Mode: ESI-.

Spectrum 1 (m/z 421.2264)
(80.9652,54) [HO3S-]
(202.0788,10)
(421.2263,100) [precursor]
Call: [M-H]- of C20H38O7S; best candidate, uncertain: Docusate, CCCCC(CC)COC(=O)CC(C(=O)OCC(CC)CCCC)S(=O)(=O)O. Estimated probability 0.54.
Structure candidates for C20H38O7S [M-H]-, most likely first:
- 0.54 Docusate, CCCCC(CC)COC(=O)CC(C(=O)OCC(CC)CCCC)S(=O)(=O)O
- 0.06 1,4-dioctoxy-1,4-dioxobutane-2-sulfonic acid, CCCCCCCCOC(=O)CC(C(=O)OCCCCCCCC)S(=O)(=O)O
- 0.05 1,4-di(octan-4-yloxy)-1,4-dioxobutane-2-sulfonic acid, CCCCC(CCC)OC(=O)CC(C(=O)OC(CCC)CCCC)S(=O)(=O)O
- 0.04 2,3-bis(2-ethylhexyl)-2-sulfobutanedioic acid, CCCCC(CC)CC(C(=O)O)C(CC(CC)CCCC)(C(=O)O)S(=O)(=O)O
- 0.04 1,4-di(octan-3-yloxy)-1,4-dioxobutane-2-sulfonic acid, CCCCCC(CC)OC(=O)CC(C(=O)OC(CC)CCCCC)S(=O)(=O)O
- 0.27 something else

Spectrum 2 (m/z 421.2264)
(80.9652,63) [HO3S-]
(202.0788,5)
(421.2266,100) [precursor]
Call: [M-H]- of C20H38O7S; best candidate, uncertain: Docusate, CCCCC(CC)COC(=O)CC(C(=O)OCC(CC)CCCC)S(=O)(=O)O. Likely class: Fatty Acyls. A better scan would help confirm this. Estimated probability 0.50.
Structure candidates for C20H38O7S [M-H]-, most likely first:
- 0.50 Docusate, CCCCC(CC)COC(=O)CC(C(=O)OCC(CC)CCCC)S(=O)(=O)O
- 0.05 1,4-dioctoxy-1,4-dioxobutane-2-sulfonic acid, CCCCCCCCOC(=O)CC(C(=O)OCCCCCCCC)S(=O)(=O)O
- 0.04 1,4-di(octan-4-yloxy)-1,4-dioxobutane-2-sulfonic acid, CCCCC(CCC)OC(=O)CC(C(=O)OC(CCC)CCCC)S(=O)(=O)O
- 0.04 2,3-bis(2-ethylhexyl)-2-sulfobutanedioic acid, CCCCC(CC)CC(C(=O)O)C(CC(CC)CCCC)(C(=O)O)S(=O)(=O)O
- 0.04 1,4-di(octan-3-yloxy)-1,4-dioxobutane-2-sulfonic acid, CCCCCC(CC)OC(=O)CC(C(=O)OC(CC)CCCCC)S(=O)(=O)O
- 0.33 something else

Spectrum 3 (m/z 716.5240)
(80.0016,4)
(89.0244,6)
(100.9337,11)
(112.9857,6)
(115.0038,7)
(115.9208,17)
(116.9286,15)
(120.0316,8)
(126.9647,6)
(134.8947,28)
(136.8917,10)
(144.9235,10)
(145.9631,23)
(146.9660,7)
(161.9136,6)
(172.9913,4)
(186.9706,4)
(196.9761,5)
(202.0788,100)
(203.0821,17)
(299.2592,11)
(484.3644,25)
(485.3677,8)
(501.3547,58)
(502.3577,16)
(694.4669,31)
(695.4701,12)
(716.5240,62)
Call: The ion is C39H75NO8P-. A better scan would help confirm this.

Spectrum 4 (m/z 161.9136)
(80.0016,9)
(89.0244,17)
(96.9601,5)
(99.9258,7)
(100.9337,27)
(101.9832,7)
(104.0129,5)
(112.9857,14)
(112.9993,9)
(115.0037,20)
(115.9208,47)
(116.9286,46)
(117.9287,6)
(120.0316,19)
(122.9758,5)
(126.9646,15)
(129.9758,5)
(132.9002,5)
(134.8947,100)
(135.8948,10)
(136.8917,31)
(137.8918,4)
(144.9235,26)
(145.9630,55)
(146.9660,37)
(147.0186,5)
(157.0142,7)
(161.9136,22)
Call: Likely inorganic or metal-containing ion. Estimated probability 0.80.

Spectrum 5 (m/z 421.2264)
(80.9652,58) [HO3S-]
(202.0788,7)
(421.2264,100) [precursor]
Call: [M-H]- of C20H38O7S; best candidate, uncertain: Docusate, CCCCC(CC)COC(=O)CC(C(=O)OCC(CC)CCCC)S(=O)(=O)O. A better scan would help confirm this. Estimated probability 0.50.
Structure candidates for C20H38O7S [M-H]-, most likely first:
- 0.50 Docusate, CCCCC(CC)COC(=O)CC(C(=O)OCC(CC)CCCC)S(=O)(=O)O
- 0.05 1,4-dioctoxy-1,4-dioxobutane-2-sulfonic acid, CCCCCCCCOC(=O)CC(C(=O)OCCCCCCCC)S(=O)(=O)O
- 0.04 1,4-di(octan-4-yloxy)-1,4-dioxobutane-2-sulfonic acid, CCCCC(CCC)OC(=O)CC(C(=O)OC(CCC)CCCC)S(=O)(=O)O
- 0.04 2,3-bis(2-ethylhexyl)-2-sulfobutanedioic acid, CCCCC(CC)CC(C(=O)O)C(CC(CC)CCCC)(C(=O)O)S(=O)(=O)O
- 0.04 1,4-di(octan-3-yloxy)-1,4-dioxobutane-2-sulfonic acid, CCCCCC(CC)OC(=O)CC(C(=O)OC(CC)CCCCC)S(=O)(=O)O
- 0.33 something else

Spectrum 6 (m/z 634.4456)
(199.1705,100) [C12H23O2-]
(227.2018,33) [C14H27O2-]
(634.4457,32) [precursor]
Call: Likely formula C33H66NO8P ([M-H]-, ion C33H65NO8P-). Likely class: Glycerophospholipids. Estimated probability 0.99.
Structure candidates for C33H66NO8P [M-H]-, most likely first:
- 0.06 CCCCCCCCCCCCCC(=O)OC(COC(=O)CCCCCCCCCCC)COP(=O)(O)OCCN(C)C (in silico)
- 0.04 CCCCCCCCCCCCCC(=O)OCC(COP(=O)(O)OCCN(C)C)OC(=O)CCCCCCCCCCC (in silico)
- 0.90 something else

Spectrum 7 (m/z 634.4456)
(199.1703,100) [C12H23O2-]
(227.2016,38) [C14H27O2-]
(634.4455,32) [precursor]
Call: Likely formula C33H66NO8P ([M-H]-, ion C33H65NO8P-). Likely class: Glycerophospholipids. Estimated probability 0.99.
Structure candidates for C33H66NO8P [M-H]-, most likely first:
- 0.06 CCCCCCCCCCCCCC(=O)OC(COC(=O)CCCCCCCCCCC)COP(=O)(O)OCCN(C)C (in silico)
- 0.04 CCCCCCCCCCCCCC(=O)OCC(COP(=O)(O)OCCN(C)C)OC(=O)CCCCCCCCCCC (in silico)
- 0.90 something else

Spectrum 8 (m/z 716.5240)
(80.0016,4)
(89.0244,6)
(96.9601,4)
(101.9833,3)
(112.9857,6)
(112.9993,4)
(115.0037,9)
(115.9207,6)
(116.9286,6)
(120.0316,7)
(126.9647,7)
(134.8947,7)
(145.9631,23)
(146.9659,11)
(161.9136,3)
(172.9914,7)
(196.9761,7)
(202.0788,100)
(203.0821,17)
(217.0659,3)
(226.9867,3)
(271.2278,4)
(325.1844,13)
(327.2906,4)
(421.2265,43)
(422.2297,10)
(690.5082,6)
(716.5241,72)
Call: The ion is C39H75NO8P-. A better scan would help confirm this.

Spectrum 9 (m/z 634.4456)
(80.0016,4)
(89.0244,5) [C3H5O3-]
(96.9601,6)
(101.9833,3)
(112.9857,7)
(112.9993,4)
(115.0037,10) [C4H3O4-]
(120.0316,8)
(126.9647,13)
(132.8678,3)
(145.9630,42)
(146.9660,15)
(157.0142,4)
(163.9861,5)
(172.9913,8)
(188.9863,4)
(196.9761,6)
(202.0788,100)
(203.0821,17)
(210.9918,3)
(226.9867,3)
(299.2592,8) [C18H35O3-]
(311.2017,4)
(433.2359,5) [C21H38O7P-]
(480.3096,12) [C23H47NO7P- (loss of C10H18O)]
(481.3127,3)
(620.4295,5) [C32H63NO8P- (loss of CH2)]
(634.4457,15) [precursor]
Call: Tentative composition C33H65NO8P-. Estimated probability 0.53.

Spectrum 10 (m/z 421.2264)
(80.9652,100) [HO3S-]
(202.0788,10)
(421.2263,42) [precursor]
Call: [M-H]- of C20H38O7S; best candidate, uncertain: Docusate, CCCCC(CC)COC(=O)CC(C(=O)OCC(CC)CCCC)S(=O)(=O)O. Likely class: Fatty Acyls. A better scan would help confirm this. Estimated probability 0.50.
Structure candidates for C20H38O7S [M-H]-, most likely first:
- 0.50 Docusate, CCCCC(CC)COC(=O)CC(C(=O)OCC(CC)CCCC)S(=O)(=O)O
- 0.05 1,4-dioctoxy-1,4-dioxobutane-2-sulfonic acid, CCCCCCCCOC(=O)CC(C(=O)OCCCCCCCC)S(=O)(=O)O
- 0.04 1,4-di(octan-4-yloxy)-1,4-dioxobutane-2-sulfonic acid, CCCCC(CCC)OC(=O)CC(C(=O)OC(CCC)CCCC)S(=O)(=O)O
- 0.04 2,3-bis(2-ethylhexyl)-2-sulfobutanedioic acid, CCCCC(CC)CC(C(=O)O)C(CC(CC)CCCC)(C(=O)O)S(=O)(=O)O
- 0.04 1,4-di(octan-3-yloxy)-1,4-dioxobutane-2-sulfonic acid, CCCCCC(CC)OC(=O)CC(C(=O)OC(CC)CCCCC)S(=O)(=O)O
- 0.33 something else

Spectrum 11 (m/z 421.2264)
(80.9653,100) [HO3S-]
(202.0788,6)
(421.2268,40) [precursor]
Call: [M-H]- of C20H38O7S; best candidate, uncertain: Docusate, CCCCC(CC)COC(=O)CC(C(=O)OCC(CC)CCCC)S(=O)(=O)O. Likely class: Fatty Acyls. A better scan would help confirm this. Estimated probability 0.50.
Structure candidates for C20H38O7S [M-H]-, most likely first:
- 0.50 Docusate, CCCCC(CC)COC(=O)CC(C(=O)OCC(CC)CCCC)S(=O)(=O)O
- 0.05 1,4-dioctoxy-1,4-dioxobutane-2-sulfonic acid, CCCCCCCCOC(=O)CC(C(=O)OCCCCCCCC)S(=O)(=O)O
- 0.04 1,4-di(octan-4-yloxy)-1,4-dioxobutane-2-sulfonic acid, CCCCC(CCC)OC(=O)CC(C(=O)OC(CCC)CCCC)S(=O)(=O)O
- 0.04 2,3-bis(2-ethylhexyl)-2-sulfobutanedioic acid, CCCCC(CC)CC(C(=O)O)C(CC(CC)CCCC)(C(=O)O)S(=O)(=O)O
- 0.04 1,4-di(octan-3-yloxy)-1,4-dioxobutane-2-sulfonic acid, CCCCCC(CC)OC(=O)CC(C(=O)OC(CC)CCCCC)S(=O)(=O)O
- 0.33 something else

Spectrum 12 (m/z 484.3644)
(202.0788,22)
(438.3586,100) [C26H48NO4- (loss of CH2O2)]
Call: The ion is C27H50NO6-. Estimated probability 0.96.

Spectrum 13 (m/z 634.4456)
(199.1705,100) [C12H23O2-]
(227.2018,36) [C14H27O2-]
(634.4458,33) [precursor]
Call: Likely formula C33H66NO8P ([M-H]-, ion C33H65NO8P-). Estimated probability 0.99.
Structure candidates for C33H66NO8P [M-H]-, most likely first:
- 0.06 CCCCCCCCCCCCCC(=O)OC(COC(=O)CCCCCCCCCCC)COP(=O)(O)OCCN(C)C (in silico)
- 0.04 CCCCCCCCCCCCCC(=O)OCC(COP(=O)(O)OCCN(C)C)OC(=O)CCCCCCCCCCC (in silico)
- 0.90 something else

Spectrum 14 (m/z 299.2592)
(59.0139,43) [C2H3O2-]
(202.0788,9)
(299.2593,100) [precursor]
Call: Tentative composition C18H35O3-. A better scan would help confirm this. Estimated probability 0.69.

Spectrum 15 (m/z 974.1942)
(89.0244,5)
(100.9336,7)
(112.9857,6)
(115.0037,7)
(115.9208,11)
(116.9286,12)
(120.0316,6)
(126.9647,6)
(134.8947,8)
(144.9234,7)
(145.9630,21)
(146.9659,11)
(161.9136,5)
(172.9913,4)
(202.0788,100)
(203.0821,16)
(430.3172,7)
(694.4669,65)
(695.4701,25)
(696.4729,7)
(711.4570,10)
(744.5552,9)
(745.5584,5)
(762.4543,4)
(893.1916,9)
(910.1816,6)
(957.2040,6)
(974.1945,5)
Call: Formula: undetermined. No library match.

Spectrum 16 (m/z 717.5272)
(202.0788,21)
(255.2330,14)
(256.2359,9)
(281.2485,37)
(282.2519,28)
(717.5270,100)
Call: Tentatively the lipid PE 34:1 (C39H76NO8P, [M-H]-). The selected precursor is its M+1 isotope peak. Estimated probability 0.50.

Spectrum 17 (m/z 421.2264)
(80.9652,60) [HO3S-]
(202.0788,6)
(421.2267,100) [precursor]
Call: [M-H]- of C20H38O7S; best candidate, uncertain: Docusate, CCCCC(CC)COC(=O)CC(C(=O)OCC(CC)CCCC)S(=O)(=O)O. Likely class: Fatty Acyls. A better scan would help confirm this. Estimated probability 0.50.
Structure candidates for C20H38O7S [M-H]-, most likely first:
- 0.50 Docusate, CCCCC(CC)COC(=O)CC(C(=O)OCC(CC)CCCC)S(=O)(=O)O
- 0.05 1,4-dioctoxy-1,4-dioxobutane-2-sulfonic acid, CCCCCCCCOC(=O)CC(C(=O)OCCCCCCCC)S(=O)(=O)O
- 0.04 1,4-di(octan-4-yloxy)-1,4-dioxobutane-2-sulfonic acid, CCCCC(CCC)OC(=O)CC(C(=O)OC(CCC)CCCC)S(=O)(=O)O
- 0.04 2,3-bis(2-ethylhexyl)-2-sulfobutanedioic acid, CCCCC(CC)CC(C(=O)O)C(CC(CC)CCCC)(C(=O)O)S(=O)(=O)O
- 0.04 1,4-di(octan-3-yloxy)-1,4-dioxobutane-2-sulfonic acid, CCCCCC(CC)OC(=O)CC(C(=O)OC(CC)CCCCC)S(=O)(=O)O
- 0.33 something else

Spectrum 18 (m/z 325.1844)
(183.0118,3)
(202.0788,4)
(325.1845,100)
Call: Tentative composition C18H29O3S-.

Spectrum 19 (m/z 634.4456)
(70.4949,5)
(199.1706,93) [C12H23O2-]
(227.2018,32) [C14H27O2-]
(634.4460,100) [precursor]
Call: Likely formula C33H66NO8P ([M-H]-, ion C33H65NO8P-). Likely class: Glycerophospholipids. Estimated probability 0.99.
Structure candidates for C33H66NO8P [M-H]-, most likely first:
- 0.06 CCCCCCCCCCCCCC(=O)OC(COC(=O)CCCCCCCCCCC)COP(=O)(O)OCCN(C)C (in silico)
- 0.04 CCCCCCCCCCCCCC(=O)OCC(COP(=O)(O)OCCN(C)C)OC(=O)CCCCCCCCCCC (in silico)
- 0.90 something else
